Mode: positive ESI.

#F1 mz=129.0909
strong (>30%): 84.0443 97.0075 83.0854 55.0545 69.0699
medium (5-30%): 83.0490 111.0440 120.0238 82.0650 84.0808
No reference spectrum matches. No formula scored well. Mass differences fit CH2O2 to 83.0854, C2H6O to 83.0490, C2H4O2 to 69.0699. Small ions: 84.0808 C5H10N+, 84.0443 C4H6NO+, 83.0854 C6H11+, 83.0490 C5H7O+, 82.0650 C5H8N+, 69.0699 C5H9+, 55.0545 C4H7+. Elutes at 2.0 min.

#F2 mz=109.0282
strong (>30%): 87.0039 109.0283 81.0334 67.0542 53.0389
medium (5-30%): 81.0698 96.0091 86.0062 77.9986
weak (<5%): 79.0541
Ion formula C6H5O2+; adduct and structure open. Elutes at 2.1 min.

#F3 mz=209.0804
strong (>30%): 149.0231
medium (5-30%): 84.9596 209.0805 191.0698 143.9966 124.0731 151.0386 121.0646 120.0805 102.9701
Ion C11H13O4+, likely [M+H]+ of C11H12O4; structure open. Estimated probability 0.85. Elutes at 2.1 min.
Annotated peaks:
  121.0646 C8H9O+
  149.0231 C8H5O3+
  151.0386 C8H7O3+
  191.0698 C11H11O3+
  209.0805 C11H13O4+ (precursor)

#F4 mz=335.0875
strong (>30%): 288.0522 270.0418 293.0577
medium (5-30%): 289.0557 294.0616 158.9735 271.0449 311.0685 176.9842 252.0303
Probably not a sample metabolite as such: calcium adduct ion, CaC11H21NO8+. Estimated probability 0.54. Elutes at 2.1 min.

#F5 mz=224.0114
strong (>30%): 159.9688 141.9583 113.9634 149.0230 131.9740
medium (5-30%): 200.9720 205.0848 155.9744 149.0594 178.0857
Probably not a sample metabolite as such: iron adduct ion, FeC7H10N3O2+. Estimated probability 0.88. Elutes at 2.1 min.

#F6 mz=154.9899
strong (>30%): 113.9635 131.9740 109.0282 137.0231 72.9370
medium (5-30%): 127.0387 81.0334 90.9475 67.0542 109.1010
Probably not a sample metabolite as such: iron adduct ion, FeC4H7N2O+. Estimated probability 0.93. Elutes at 2.1 min.

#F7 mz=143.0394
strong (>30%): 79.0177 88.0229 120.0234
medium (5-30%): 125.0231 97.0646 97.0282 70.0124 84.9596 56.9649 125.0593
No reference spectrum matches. No formula scored well. Small ions: 97.0646 C6H9O+. Elutes at 2.1 min.

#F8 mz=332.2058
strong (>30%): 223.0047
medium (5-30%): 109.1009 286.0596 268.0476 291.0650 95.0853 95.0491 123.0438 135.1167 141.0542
Ion formula probably C16H30NO6+. A better scan would help confirm this. Elutes at 2.1 min.

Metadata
Organism: Alternaria
Acquired on: Q Exactive
Time: 3 weeks
Material: fungal culture extract
Method: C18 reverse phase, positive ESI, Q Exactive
Extract: ethyl acetate
Dataset: Chemical and Genetic Fungal Diversity
MassIVE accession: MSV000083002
